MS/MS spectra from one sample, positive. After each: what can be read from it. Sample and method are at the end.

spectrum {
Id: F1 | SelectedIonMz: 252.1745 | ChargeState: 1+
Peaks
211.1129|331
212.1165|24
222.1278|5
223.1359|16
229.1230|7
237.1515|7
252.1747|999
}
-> Ion formula probably C18H22N+. May be an in-source fragment. RT 176 s.

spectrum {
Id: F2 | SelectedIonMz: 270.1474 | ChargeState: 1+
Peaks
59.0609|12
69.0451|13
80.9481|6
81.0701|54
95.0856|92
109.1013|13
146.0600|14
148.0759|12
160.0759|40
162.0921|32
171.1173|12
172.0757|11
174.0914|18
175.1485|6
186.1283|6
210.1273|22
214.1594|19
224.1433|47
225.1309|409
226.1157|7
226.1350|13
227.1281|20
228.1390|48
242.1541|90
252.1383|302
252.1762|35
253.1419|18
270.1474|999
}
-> Ion formula probably C17H20NO2+. This scan alone may not settle the call. RT 181 s.
Peak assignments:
- 81.0701 C6H9+
- 95.0856 C7H11+
- 160.0759 C10H10NO+
- 162.0921 C10H12NO+
- 174.0914 C11H12NO+ (loss of C6H8O)
- 210.1273 C15H16N+ (loss of C2H4O2)
- 214.1594 C15H20N+ (loss of C2O2)
- 224.1433 C16H18N+ (loss of CH2O2)
- 228.1390 C15H18NO+ (loss of C2H2O)
- 242.1541 C16H20NO+ (loss of CO)
- 252.1383 C17H18NO+ (loss of H2O)
- 270.1474 precursor

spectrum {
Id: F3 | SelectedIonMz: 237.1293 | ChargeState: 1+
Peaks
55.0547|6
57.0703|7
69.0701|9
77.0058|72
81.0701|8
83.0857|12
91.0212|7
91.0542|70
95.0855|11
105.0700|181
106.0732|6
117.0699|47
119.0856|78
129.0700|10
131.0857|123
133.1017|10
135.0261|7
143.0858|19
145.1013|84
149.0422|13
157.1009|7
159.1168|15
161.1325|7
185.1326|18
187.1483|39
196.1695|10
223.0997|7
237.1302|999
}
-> C12H22NaOS+; most likely C12H22OS as [M+Na]+. No structure assigned. This ion alone may not settle the call. RT 195 s.
Peak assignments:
- 69.0701 C5H9+
- 77.0058 C2H5OS+
- 81.0701 C6H9+
- 83.0857 C6H11+
- 91.0212 C3H7OS+
- 91.0542 C7H7+
- 95.0855 C7H11+
- 105.0700 C8H9+
- 119.0856 C9H11+
- 133.1017 C10H13+
- 237.1302 precursor

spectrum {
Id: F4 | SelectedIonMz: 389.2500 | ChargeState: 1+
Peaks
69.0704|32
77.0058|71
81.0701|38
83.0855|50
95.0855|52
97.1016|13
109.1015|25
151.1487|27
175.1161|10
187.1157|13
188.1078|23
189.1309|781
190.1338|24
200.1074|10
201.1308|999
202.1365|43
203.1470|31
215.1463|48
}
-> By mass alone: 95.0855 C7H11+, 83.0855 C6H11+. No confident formula. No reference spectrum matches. RT 190 s.

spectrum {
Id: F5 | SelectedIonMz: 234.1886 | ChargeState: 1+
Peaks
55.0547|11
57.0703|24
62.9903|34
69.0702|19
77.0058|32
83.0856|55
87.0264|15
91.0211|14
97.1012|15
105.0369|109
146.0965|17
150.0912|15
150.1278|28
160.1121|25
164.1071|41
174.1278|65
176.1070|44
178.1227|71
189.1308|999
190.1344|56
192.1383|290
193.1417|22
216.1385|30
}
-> Losses from the precursor: C2H7N to 189.1308. Ranked ion formulas (unconfirmed): C12H28NOS+, score 0.13. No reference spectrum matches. RT 175 s.

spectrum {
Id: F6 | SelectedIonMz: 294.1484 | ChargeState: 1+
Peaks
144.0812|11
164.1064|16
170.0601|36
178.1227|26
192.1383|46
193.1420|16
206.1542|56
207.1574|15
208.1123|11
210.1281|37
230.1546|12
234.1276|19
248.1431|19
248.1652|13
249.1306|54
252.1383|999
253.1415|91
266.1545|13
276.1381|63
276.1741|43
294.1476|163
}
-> Ion formula probably C19H20NO2+. RT 198 s.
Peak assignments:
- 252.1383 C17H18NO+ (loss of C2H2O)
- 276.1381 C19H18NO+ (loss of H2O)
- 294.1476 precursor

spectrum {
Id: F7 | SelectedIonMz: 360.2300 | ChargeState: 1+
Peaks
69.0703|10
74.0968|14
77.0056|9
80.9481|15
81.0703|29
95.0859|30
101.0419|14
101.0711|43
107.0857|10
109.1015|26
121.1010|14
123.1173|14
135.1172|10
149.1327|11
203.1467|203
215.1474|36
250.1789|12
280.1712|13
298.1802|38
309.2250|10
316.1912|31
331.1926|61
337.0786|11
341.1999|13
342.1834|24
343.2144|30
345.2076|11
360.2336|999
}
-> By mass alone: 149.1327 C11H17+, 123.1173 C9H15+, 121.1010 C9H13+, 109.1015 C8H13+, 101.0711 C4H9N2O+, 95.0859 C7H11+, 81.0703 C6H9+, 74.0968 C4H12N+, 69.0703 C5H9+. No confident formula. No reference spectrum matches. RT 197 s.

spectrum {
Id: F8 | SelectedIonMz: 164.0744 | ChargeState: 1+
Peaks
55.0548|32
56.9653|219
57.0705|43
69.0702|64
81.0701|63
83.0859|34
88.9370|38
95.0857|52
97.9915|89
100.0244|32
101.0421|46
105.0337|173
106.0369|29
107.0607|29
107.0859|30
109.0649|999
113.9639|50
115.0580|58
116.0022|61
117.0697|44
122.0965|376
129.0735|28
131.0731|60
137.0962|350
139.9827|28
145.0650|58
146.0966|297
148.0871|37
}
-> By mass alone: 69.0702 C5H9+. No confident formula. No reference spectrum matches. RT 177 s.

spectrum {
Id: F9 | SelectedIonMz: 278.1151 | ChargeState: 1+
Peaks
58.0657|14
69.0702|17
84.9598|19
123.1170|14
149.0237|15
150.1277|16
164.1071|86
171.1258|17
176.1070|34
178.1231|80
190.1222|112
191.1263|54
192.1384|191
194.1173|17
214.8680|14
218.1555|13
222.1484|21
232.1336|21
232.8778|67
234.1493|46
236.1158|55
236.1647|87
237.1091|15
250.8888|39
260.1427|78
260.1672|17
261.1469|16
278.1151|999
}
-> Composition C16H17NNaO2+; not identified further. This ion alone may not settle the call. RT 177 s.

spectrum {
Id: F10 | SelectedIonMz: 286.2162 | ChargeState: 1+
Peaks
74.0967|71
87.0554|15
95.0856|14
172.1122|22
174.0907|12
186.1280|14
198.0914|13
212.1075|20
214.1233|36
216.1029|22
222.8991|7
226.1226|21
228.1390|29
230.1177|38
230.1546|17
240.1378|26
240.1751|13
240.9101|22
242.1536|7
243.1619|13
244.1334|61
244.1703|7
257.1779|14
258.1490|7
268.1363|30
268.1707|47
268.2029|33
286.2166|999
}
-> C19H28NO+; most likely C19H27NO as [M+H]+. No structure assigned. RT 180 s.

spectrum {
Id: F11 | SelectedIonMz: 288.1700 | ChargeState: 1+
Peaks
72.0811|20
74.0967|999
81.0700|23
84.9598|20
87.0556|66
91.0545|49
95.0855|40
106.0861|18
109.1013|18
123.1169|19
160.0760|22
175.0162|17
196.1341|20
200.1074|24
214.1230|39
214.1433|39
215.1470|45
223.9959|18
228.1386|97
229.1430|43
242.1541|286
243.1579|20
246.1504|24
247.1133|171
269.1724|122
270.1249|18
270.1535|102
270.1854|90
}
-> By mass alone: 87.0556 C3H7N2O+, 74.0967 C4H12N+. Ranked ion formulas (unconfirmed): C16H22N3O2+, score 0.15. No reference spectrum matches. RT 194 s.

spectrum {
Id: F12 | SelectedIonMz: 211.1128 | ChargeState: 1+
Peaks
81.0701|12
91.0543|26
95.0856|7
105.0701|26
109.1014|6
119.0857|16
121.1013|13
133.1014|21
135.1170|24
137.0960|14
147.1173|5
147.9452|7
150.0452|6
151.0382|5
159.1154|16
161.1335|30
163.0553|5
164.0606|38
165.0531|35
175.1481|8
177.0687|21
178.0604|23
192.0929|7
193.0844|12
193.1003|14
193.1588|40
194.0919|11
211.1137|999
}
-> Composition C10H20NaOS+; not identified further. This ion alone may not settle the call. RT 177 s.

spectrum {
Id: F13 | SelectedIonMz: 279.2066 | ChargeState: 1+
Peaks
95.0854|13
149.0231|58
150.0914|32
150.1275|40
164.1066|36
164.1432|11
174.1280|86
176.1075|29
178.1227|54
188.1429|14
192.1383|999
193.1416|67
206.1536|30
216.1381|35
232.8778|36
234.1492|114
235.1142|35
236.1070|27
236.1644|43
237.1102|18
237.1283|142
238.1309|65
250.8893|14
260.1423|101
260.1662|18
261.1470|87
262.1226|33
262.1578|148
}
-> Ion formula probably C16H27N2O2+. RT 184 s.
Peak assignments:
- 150.1275 C10H16N+
- 174.1280 C12H16N+
- 178.1227 C11H16NO+
- 192.1383 C12H18NO+ (loss of C4H9NO)
- 234.1492 C14H20NO2+ (loss of C2H7N)
- 236.1644 C14H22NO2+ (loss of C2H5N)

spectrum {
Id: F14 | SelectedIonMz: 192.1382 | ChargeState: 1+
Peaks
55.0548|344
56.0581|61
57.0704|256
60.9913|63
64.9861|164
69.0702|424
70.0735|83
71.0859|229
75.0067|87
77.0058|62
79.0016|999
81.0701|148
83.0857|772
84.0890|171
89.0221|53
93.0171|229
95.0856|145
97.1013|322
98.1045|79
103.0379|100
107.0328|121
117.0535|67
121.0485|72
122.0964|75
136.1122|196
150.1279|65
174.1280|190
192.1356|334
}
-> Composition C12H18NO+; not identified further. RT 181 s.
Peak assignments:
- 55.0548 C4H7+
- 57.0704 C4H9+
- 69.0702 C5H9+
- 71.0859 C5H11+
- 81.0701 C6H9+
- 83.0857 C6H11+
- 95.0856 C7H11+ (loss of C5H7NO)
- 97.1013 C7H13+ (loss of C5H5NO)
- 122.0964 C8H12N+ (loss of C4H6O)
- 136.1122 C9H14N+ (loss of C3H4O)
- 150.1279 C10H16N+ (loss of C2H2O)
- 174.1280 C12H16N+ (loss of H2O)

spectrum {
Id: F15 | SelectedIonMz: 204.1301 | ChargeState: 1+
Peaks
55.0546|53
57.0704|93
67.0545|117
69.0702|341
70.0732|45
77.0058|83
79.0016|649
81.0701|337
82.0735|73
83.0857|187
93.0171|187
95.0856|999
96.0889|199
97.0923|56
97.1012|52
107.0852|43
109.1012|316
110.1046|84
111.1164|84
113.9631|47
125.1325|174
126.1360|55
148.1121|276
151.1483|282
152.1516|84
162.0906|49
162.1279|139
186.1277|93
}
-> By mass alone: 125.1325 C9H17+. No confident formula. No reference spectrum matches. RT 175 s.

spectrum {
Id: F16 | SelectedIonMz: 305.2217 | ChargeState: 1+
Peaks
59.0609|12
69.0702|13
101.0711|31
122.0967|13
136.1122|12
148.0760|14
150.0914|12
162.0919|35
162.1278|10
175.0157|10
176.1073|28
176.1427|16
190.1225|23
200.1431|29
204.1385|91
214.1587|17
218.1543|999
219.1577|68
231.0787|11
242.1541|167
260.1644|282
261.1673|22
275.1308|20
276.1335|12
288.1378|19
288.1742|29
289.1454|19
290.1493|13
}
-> Ion formula probably C18H29N2O2+. RT 191 s.
Peak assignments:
- 204.1385 C13H18NO+
- 218.1543 C14H20NO+ (loss of C4H9NO)
- 242.1541 C16H20NO+ (loss of C2H9NO)
- 260.1644 C16H22NO2+ (loss of C2H7N)

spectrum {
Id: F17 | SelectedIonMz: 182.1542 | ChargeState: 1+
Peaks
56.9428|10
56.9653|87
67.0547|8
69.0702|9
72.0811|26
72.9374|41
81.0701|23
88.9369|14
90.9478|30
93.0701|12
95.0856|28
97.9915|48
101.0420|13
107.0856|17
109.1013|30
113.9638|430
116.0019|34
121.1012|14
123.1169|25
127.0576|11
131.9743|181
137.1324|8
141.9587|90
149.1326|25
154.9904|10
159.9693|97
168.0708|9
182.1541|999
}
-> Ion formula probably C11H20NO+. This ion alone may not settle the call. RT 184 s.

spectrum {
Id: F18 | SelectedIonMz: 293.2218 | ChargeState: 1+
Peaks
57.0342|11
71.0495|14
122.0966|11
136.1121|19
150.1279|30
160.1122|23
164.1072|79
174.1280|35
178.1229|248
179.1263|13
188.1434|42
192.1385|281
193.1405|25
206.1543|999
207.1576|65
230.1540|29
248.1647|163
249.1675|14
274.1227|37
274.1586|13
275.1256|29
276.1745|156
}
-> Ion formula probably C17H29N2O2+. RT 182 s.
Peak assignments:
- 164.1072 C10H14NO+
- 178.1229 C11H16NO+
- 188.1434 C13H18N+
- 192.1385 C12H18NO+
- 206.1543 C13H20NO+ (loss of C4H9NO)
- 248.1647 C15H22NO2+ (loss of C2H7N)

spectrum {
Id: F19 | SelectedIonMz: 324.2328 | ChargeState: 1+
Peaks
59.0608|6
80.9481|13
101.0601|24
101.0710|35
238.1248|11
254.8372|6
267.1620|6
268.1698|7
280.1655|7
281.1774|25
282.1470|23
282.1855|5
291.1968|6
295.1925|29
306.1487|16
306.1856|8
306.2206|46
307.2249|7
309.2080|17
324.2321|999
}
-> Composition C22H30NO+; not identified further. This scan alone may not settle the call. RT 193 s.

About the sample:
Source given for the study: environmental samples
MS platform: Q Exactive
Preparation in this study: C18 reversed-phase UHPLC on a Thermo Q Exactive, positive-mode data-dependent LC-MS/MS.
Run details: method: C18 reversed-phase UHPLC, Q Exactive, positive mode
Project: EMP 500 Metabolomics
MassIVE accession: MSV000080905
